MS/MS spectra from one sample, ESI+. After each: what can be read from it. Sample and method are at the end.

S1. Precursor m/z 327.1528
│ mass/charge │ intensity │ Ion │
│ 295.0799 │ 37 │  │
│ 295.1264 │ 620 │ C12H20N2NaO5+ (loss of CH4O) │
│ 304.0881 │ 32 │  │
│ 327.1528 │ 999 │ C13H24N2NaO6+ precursor │
Interpretation: Best ion formula, uncertain: C13H24N2NaO6+. Another ion of the same compound would help confirm this. Elutes at 4.5 min.

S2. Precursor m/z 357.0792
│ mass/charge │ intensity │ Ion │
│ 84.0446 │ 42 │  │
│ 129.0657 │ 32 │  │
│ 133.0609 │ 81 │  │
│ 141.0162 │ 60 │ C4H6NaO4+ │
│ 147.0764 │ 41 │  │
│ 151.0369 │ 115 │ C6H8NaO3+ │
│ 183.1132 │ 28 │  │
│ 197.1286 │ 26 │  │
│ 229.0323 │ 175 │ C7H10NaO7+ │
│ 239.0524 │ 37 │ C9H12NaO6+ │
│ 240.0982 │ 15 │  │
│ 297.0576 │ 75 │ C11H14NaO8+ (loss of C2H4O2) │
│ 309.1823 │ 24 │  │
│ 357.0796 │ 999 │ C13H18NaO10+ precursor │
Interpretation: C13H18NaO10+; most likely C13H18O10 as [M+Na]+. No structure assigned. A better scan would help confirm this. Elutes at 4.6 min.

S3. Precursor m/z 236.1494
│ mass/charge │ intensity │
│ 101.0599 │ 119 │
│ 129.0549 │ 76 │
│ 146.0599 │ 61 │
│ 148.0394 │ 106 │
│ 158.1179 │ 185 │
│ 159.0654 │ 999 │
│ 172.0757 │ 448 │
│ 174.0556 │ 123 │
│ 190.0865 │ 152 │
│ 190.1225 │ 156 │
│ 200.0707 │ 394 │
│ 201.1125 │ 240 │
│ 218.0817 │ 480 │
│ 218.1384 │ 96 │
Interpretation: C10H22NO5+; most likely C10H18O5 as [M+NH4]+. No structure assigned. Elutes at 4.6 min.

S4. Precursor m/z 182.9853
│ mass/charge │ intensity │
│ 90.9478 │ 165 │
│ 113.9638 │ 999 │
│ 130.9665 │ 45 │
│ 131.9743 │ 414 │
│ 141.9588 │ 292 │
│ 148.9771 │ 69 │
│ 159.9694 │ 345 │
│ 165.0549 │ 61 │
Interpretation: Likely inorganic or metal-containing ion. Elutes at 4.6 min.

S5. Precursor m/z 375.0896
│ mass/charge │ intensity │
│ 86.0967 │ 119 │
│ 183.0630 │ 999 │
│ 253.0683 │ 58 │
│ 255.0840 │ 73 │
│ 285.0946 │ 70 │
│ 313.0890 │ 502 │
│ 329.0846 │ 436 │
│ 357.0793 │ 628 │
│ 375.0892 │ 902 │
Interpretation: Losses from the precursor: H2O to 357.0793, CH2O2 to 329.0846. Fragments with one fitting formula: 86.0967 C5H12N+. Elutes at 4.6 min.

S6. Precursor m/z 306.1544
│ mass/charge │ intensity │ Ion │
│ 86.0965 │ 330 │ C5H12N+ │
│ 99.0441 │ 240 │ C5H7O2+ │
│ 114.0913 │ 241 │ C6H12NO+ │
│ 117.0546 │ 422 │ C5H9O3+ │
│ 125.0235 │ 999 │ C6H5O3+ │
│ 128.1068 │ 285 │ C7H14NO+ │
│ 136.0619 │ 626 │  │
│ 143.0343 │ 338 │ C6H7O4+ │
│ 144.1020 │ 438 │ C7H14NO2+ │
│ 172.0971 │ 289 │ C8H14NO3+ │
│ 242.1023 │ 325 │ C11H16NO5+ (loss of C2H8O2) │
│ 243.0859 │ 672 │ C11H15O6+ (loss of C2H9NO) │
│ 260.1122 │ 722 │ C11H18NO6+ (loss of C2H6O) │
│ 288.1076 │ 360 │  │
Interpretation: Best ion formula, uncertain: C13H24NO7+. Elutes at 4.6 min.

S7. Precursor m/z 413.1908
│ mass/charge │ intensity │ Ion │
│ 138.0527 │ 141 │ C5H9NNaO2+ │
│ 143.0318 │ 28 │ C4H8NaO4+ │
│ 154.0841 │ 23 │ C6H13NNaO2+ │
│ 196.0941 │ 99 │ C8H15NNaO3+ │
│ 201.0612 │ 25 │ C5H13O8+ │
│ 203.1022 │ 24 │ C8H15N2O4+ │
│ 230.1396 │ 20 │ C11H20NO4+ │
│ 234.1094 │ 40 │ C11H17NNaO3+ │
│ 251.1367 │ 291 │ C11H20N2NaO3+ │
│ 270.1306 │ 133 │ C11H21NNaO5+ │
│ 293.1464 │ 179 │ C13H22N2NaO4+ │
│ 316.1366 │ 118 │ C12H23NNaO7+ (loss of C5H7NO) │
│ 377.1675 │ 201 │  │
│ 413.1907 │ 999 │ C17H30N2NaO8+ precursor │
Interpretation: Best ion formula, uncertain: C17H30N2NaO8+. Elutes at 4.7 min.

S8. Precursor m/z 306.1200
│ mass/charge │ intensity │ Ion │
│ 129.0548 │ 254 │ C6H9O3+ │
│ 142.0863 │ 369 │ C7H12NO2+ │
│ 156.1019 │ 245 │ C8H14NO2+ │
│ 172.0971 │ 292 │ C8H14NO3+ │
│ 197.1284 │ 999 │  │
│ 210.0767 │ 301 │ C10H12NO4+ (loss of C2H8O4) │
│ 229.0705 │ 431 │ C10H13O6+ (loss of C2H7NO2) │
│ 242.1026 │ 286 │ C11H16NO5+ (loss of CH2O2 + H2O) │
│ 246.0974 │ 250 │ C10H16NO6+ (loss of C2H4O2) │
│ 260.1133 │ 380 │ C11H18NO6+ (loss of CH2O2) │
│ 261.1262 │ 310 │  │
│ 274.0917 │ 259 │ C11H16NO7+ (loss of CH4O) │
│ 288.1075 │ 297 │ C12H18NO7+ (loss of H2O) │
│ 289.0912 │ 398 │ C12H17O8+ (loss of NH3) │
Interpretation: C12H20NO8+; most likely C12H19NO8 as [M+H]+. No structure assigned. A better scan would help confirm this. Elutes at 4.7 min.

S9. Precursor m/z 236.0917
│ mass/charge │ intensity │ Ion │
│ 101.0597 │ 142 │ C5H9O2+ │
│ 129.0546 │ 154 │ C6H9O3+ │
│ 146.0599 │ 222 │ C9H8NO+ (loss of C3H6O3) │
│ 158.1173 │ 121 │  │
│ 159.0653 │ 999 │ C7H11O4+ (loss of C5H3N) │
│ 172.0757 │ 373 │ C11H10NO+ (loss of CH2O2 + H2O) │
│ 172.1116 │ 85 │  │
│ 174.0548 │ 90 │ C10H8NO2+ (loss of C2H6O2) │
│ 190.0865 │ 128 │ C11H12NO2+ (loss of CH2O2) │
│ 190.1226 │ 441 │  │
│ 200.0707 │ 247 │ C12H10NO2+ (loss of 2 H2O) │
│ 201.1123 │ 292 │  │
│ 218.0812 │ 440 │ C12H12NO3+ (loss of H2O) │
│ 236.0918 │ 655 │ C12H14NO4+ precursor │
Interpretation: C12H14NO4+; most likely C12H13NO4 as [M+H]+. No structure assigned. Elutes at 4.7 min.

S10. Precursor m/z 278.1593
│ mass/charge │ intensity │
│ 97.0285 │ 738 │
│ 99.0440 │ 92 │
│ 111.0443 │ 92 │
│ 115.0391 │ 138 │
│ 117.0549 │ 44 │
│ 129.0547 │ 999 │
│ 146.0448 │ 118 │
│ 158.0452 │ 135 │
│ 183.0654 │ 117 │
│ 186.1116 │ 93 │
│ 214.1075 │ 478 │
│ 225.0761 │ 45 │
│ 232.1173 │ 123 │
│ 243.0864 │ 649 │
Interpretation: Losses from the precursor: C2H6O to 232.1173. Fragments with one fitting formula: 129.0547 C6H9O3+, 115.0391 C5H7O3+. Elutes at 4.7 min.

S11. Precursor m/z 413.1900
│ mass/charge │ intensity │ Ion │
│ 138.0522 │ 161 │ C5H9NNaO2+ │
│ 171.1132 │ 30 │ C8H15N2O2+ │
│ 196.0946 │ 87 │ C8H15NNaO3+ │
│ 199.1078 │ 34 │ C9H15N2O3+ │
│ 201.0609 │ 34 │ C5H13O8+ │
│ 215.1388 │ 43 │ C10H19N2O3+ │
│ 230.1386 │ 36 │ C11H20NO4+ │
│ 251.1366 │ 300 │ C11H20N2NaO3+ │
│ 270.1314 │ 100 │ C11H21NNaO5+ │
│ 293.1471 │ 143 │ C13H22N2NaO4+ │
│ 316.1361 │ 127 │ C12H23NNaO7+ (loss of C5H7NO) │
│ 349.0686 │ 39 │  │
│ 377.1668 │ 128 │  │
│ 413.1920 │ 999 │ C17H30N2NaO8+ precursor │
Interpretation: Best ion formula, uncertain: C17H30N2NaO8+. Elutes at 4.7 min.

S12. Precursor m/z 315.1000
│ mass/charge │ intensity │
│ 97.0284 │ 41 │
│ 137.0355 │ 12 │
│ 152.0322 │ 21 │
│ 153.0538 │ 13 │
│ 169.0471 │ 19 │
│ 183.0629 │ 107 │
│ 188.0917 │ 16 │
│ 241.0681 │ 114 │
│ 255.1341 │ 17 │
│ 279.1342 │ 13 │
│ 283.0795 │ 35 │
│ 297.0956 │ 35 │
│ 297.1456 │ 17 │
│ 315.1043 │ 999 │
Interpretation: Unassigned. Elutes at 4.7 min.

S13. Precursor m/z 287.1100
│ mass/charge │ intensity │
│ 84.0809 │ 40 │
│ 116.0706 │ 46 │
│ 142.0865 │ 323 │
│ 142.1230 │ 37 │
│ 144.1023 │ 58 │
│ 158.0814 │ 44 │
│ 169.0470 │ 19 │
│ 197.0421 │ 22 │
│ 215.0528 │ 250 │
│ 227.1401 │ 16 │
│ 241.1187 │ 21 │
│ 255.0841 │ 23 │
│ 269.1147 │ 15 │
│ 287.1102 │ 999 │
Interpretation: Fragments with one fitting formula: 158.0814 C7H12NO3+, 144.1023 C7H14NO2+, 142.0865 C7H12NO2+, 116.0706 C5H10NO2+, 84.0809 C5H10N+. Elutes at 4.8 min.

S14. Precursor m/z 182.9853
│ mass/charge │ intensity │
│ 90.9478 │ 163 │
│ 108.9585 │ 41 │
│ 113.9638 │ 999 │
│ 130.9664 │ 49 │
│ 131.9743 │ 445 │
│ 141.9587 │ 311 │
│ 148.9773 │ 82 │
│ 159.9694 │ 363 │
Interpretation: Likely inorganic or metal-containing ion. Elutes at 4.8 min.

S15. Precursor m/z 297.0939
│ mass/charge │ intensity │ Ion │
│ 151.0369 │ 98 │ C6H8NaO3+ │
│ 169.0470 │ 104 │ C6H10NaO4+ │
│ 204.9330 │ 40 │  │
│ 232.9280 │ 188 │  │
│ 250.9393 │ 90 │  │
│ 279.0836 │ 999 │ C12H16NaO6+ (loss of H2O) │
│ 297.0946 │ 635 │ C12H18NaO7+ precursor │
Interpretation: C12H18NaO7+; most likely C12H18O7 as [M+Na]+. No structure assigned. Elutes at 4.8 min.

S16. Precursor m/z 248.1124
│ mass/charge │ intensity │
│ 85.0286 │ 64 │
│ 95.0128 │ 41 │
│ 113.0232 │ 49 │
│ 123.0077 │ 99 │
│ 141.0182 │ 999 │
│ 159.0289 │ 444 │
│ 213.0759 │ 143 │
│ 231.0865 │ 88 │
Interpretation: C10H18NO6+; most likely C10H14O6 as [M+NH4]+. No structure assigned. Much of the strong signal is not assigned to this ion. Elutes at 4.9 min.

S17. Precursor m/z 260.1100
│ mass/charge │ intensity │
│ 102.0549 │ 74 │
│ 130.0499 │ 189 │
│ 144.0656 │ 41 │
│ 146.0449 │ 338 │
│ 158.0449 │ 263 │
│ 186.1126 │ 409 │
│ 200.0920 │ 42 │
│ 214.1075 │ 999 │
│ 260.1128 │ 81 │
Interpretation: Fragments with one fitting formula: 102.0549 C4H8NO2+. Elutes at 4.9 min.

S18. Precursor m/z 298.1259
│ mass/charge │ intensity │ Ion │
│ 136.0614 │ 48 │ C4H10NO4+ │
│ 144.0806 │ 122 │ C10H10N+ │
│ 184.0580 │ 510 │ C6H11NNaO4+ │
│ 280.0806 │ 114 │  │
│ 298.1250 │ 999 │ C12H21NNaO6+ precursor │
Interpretation: Best ion formula, uncertain: C12H21NNaO6+. Likely class: Carboxylic acids and derivatives. Elutes at 4.9 min.

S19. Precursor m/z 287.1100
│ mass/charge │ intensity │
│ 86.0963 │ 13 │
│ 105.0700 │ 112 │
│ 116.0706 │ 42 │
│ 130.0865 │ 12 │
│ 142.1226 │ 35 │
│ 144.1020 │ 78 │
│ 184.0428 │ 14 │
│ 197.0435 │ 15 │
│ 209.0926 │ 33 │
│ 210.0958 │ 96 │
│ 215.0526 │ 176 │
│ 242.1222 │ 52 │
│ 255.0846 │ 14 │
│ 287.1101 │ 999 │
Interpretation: Fragments with one fitting formula: 130.0865 C6H12NO2+, 116.0706 C5H10NO2+, 105.0700 C8H9+, 86.0963 C5H12N+. Elutes at 5.0 min.

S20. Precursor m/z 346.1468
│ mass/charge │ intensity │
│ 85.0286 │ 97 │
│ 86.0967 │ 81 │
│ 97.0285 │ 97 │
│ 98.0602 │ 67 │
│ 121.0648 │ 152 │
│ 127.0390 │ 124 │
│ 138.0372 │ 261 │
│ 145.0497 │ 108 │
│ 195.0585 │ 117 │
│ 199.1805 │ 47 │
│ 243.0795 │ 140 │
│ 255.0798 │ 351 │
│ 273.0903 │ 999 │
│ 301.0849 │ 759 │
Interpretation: Fragments with one fitting formula: 98.0602 C5H8NO+, 97.0285 C5H5O2+, 86.0967 C5H12N+, 85.0286 C4H5O2+. Elutes at 5.0 min.

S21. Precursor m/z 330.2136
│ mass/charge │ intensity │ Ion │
│ 86.0965 │ 116 │ C5H12N+ │
│ 95.0604 │ 72 │ C5H7N2+ │
│ 112.0869 │ 73 │ C5H10N3+ │
│ 115.0866 │ 94 │ C5H11N2O+ │
│ 132.1019 │ 82 │ C6H14NO2+ │
│ 157.0972 │ 82 │ C7H13N2O2+ │
│ 158.0813 │ 64 │ C7H12NO3+ │
│ 182.0923 │ 66 │ C8H12N3O2+ │
│ 199.1197 │ 92 │ C8H15N4O2+ │
│ 200.1032 │ 68 │ C8H14N3O3+ │
│ 217.1298 │ 999 │ C8H17N4O3+ │
│ 330.2135 │ 668 │ C14H28N5O4+ precursor │
Interpretation: Best ion formula, uncertain: C14H28N5O4+. Elutes at 5.0 min.

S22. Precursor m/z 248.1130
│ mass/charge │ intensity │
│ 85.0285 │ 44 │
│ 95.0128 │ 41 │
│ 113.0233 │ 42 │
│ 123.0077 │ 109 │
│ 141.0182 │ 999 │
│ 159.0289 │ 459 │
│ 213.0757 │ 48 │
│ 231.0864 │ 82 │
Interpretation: C10H18NO6+; most likely C10H14O6 as [M+NH4]+. No structure assigned. Much of the strong signal is not assigned to this ion. Elutes at 5.1 min.

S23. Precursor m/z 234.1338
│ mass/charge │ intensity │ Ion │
│ 85.0649 │ 42 │ C5H9O+ │
│ 88.0394 │ 57 │ C3H6NO2+ │
│ 103.0753 │ 42 │ C5H11O2+ │
│ 104.0706 │ 999 │ C4H10NO2+ │
│ 124.0758 │ 42 │ C7H10NO+ │
│ 129.0547 │ 153 │ C6H9O3+ │
│ 130.0501 │ 60 │ C5H8NO3+ │
│ 184.0966 │ 74 │ C9H14NO3+ (loss of CH6O2) │
│ 188.0705 │ 53 │  │
│ 198.1128 │ 41 │ C10H16NO3+ (loss of 2 H2O) │
│ 202.1073 │ 118 │ C9H16NO4+ (loss of CH4O) │
│ 216.1230 │ 158 │ C10H18NO4+ (loss of H2O) │
│ 234.1335 │ 183 │ C10H20NO5+ precursor │
Interpretation: [M+H]+ of C10H19NO5; best candidate, uncertain: Methyl pantothenate, COC(=O)CCNC(=O)C(O)C(C)(C)CO. Elutes at 5.1 min.
Ranked candidates for C10H19NO5 [M+H]+: Methyl pantothenate, COC(=O)CCNC(=O)C(O)C(C)(C)CO, p=0.62; not listed, p=0.38

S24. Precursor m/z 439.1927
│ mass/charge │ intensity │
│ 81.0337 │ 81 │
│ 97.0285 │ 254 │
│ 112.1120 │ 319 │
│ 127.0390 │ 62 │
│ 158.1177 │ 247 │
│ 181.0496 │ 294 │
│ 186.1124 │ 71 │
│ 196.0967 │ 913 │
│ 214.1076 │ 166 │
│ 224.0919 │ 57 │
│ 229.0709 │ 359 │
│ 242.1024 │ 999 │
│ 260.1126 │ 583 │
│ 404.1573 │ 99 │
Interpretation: Tentative formulas, best first: C17H31N2O11+ (100% of fragment height). Top candidate: [M+H]+ of C17H30N2O11. Assuming C17H31N2O11+: assigned ions: 404.1573 C17H26NO10+, 260.1126 C11H18NO6+, 242.1024 C11H16NO5+, 229.0709 C10H13O6+, 224.0919 C11H14NO4+, 214.1076 C10H16NO4+, 196.0967 C10H14NO3+, 186.1124 C9H16NO3+, 181.0496 C9H9O4+, 158.1177 C8H16NO2+, 127.0390 C6H7O3+, 112.1120 C7H14N+, 97.0285 C5H5O2+, 81.0337 C5H5O+. Elutes at 5.2 min.

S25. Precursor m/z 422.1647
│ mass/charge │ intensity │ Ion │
│ 97.0287 │ 200 │ C5H5O2+ │
│ 112.1121 │ 547 │ C7H14N+ │
│ 139.0390 │ 58 │ C7H7O3+ │
│ 158.1178 │ 201 │ C8H16NO2+ │
│ 181.0496 │ 195 │ C9H9O4+ │
│ 182.0813 │ 62 │ C9H12NO3+ │
│ 186.1122 │ 77 │ C9H16NO3+ │
│ 196.0968 │ 999 │ C10H14NO3+ │
│ 214.1073 │ 178 │ C10H16NO4+ │
│ 224.0914 │ 71 │ C11H14NO4+ │
│ 229.0710 │ 78 │ C10H13O6+ │
│ 242.1025 │ 733 │ C11H16NO5+ │
│ 260.1127 │ 254 │ C11H18NO6+ │
│ 274.1530 │ 106 │  │
Interpretation: Best ion formula, uncertain: C17H28NO11+. A better scan would help confirm this. Elutes at 5.2 min.

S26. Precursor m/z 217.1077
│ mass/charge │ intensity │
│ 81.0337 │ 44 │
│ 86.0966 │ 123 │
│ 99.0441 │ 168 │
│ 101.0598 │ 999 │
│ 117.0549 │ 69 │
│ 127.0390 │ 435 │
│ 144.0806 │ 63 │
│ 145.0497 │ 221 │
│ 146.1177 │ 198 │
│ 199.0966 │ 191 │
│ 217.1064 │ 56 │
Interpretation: Losses from the precursor: H2O to 199.0966. Fragments with one fitting formula: 144.0806 C10H10N+, 117.0549 C5H9O3+, 101.0598 C5H9O2+, 86.0966 C5H12N+. Elutes at 5.3 min.

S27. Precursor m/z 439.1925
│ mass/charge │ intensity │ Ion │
│ 85.0285 │ 76 │ C4H5O2+ │
│ 97.0284 │ 57 │ C5H5O2+ │
│ 112.1122 │ 261 │ C7H14N+ │
│ 127.0390 │ 117 │ C6H7O3+ │
│ 139.0391 │ 81 │ C7H7O3+ │
│ 158.1178 │ 94 │ C8H16NO2+ │
│ 196.0969 │ 783 │ C10H14NO3+ │
│ 229.0711 │ 121 │ C10H13O6+ │
│ 242.1025 │ 999 │ C11H16NO5+ │
│ 247.0815 │ 155 │ C10H15O7+ │
│ 260.1129 │ 125 │ C11H18NO6+ │
│ 340.1407 │ 92 │ C16H22NO7+ (loss of CH9NO4) │
│ 386.1442 │ 127 │ C17H24NO9+ (loss of 2 H2O + NH3) │
│ 404.1555 │ 104 │ C17H26NO10+ (loss of H2O + NH3) │
Interpretation: Best ion formula, uncertain: C17H31N2O11+. Another ion of the same compound would help confirm this. Elutes at 5.3 min.

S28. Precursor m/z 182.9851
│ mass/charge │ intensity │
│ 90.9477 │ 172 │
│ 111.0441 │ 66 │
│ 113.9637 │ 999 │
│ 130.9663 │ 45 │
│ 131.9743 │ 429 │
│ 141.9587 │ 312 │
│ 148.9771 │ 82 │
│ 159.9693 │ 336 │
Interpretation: Likely inorganic or metal-containing ion. Elutes at 5.3 min.

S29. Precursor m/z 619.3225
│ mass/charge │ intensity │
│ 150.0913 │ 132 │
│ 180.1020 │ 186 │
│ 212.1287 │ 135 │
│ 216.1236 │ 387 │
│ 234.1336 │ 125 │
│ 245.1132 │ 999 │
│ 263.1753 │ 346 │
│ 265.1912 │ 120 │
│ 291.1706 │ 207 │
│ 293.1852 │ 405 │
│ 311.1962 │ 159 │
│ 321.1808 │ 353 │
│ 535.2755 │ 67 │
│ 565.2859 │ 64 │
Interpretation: Tentative formulas, best first: C32H47N2O10+ (100% of fragment height). Elutes at 5.3 min.

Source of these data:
Sample origin: Serratia plymuthica
MS platform: Q-Exactive
Study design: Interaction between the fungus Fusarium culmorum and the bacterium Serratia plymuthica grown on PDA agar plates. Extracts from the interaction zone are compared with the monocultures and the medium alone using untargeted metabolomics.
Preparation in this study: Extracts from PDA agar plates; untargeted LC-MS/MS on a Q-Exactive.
Treatment: monoculture
Medium: PDA agar
Data set: Fusarium - Serratia Interaction
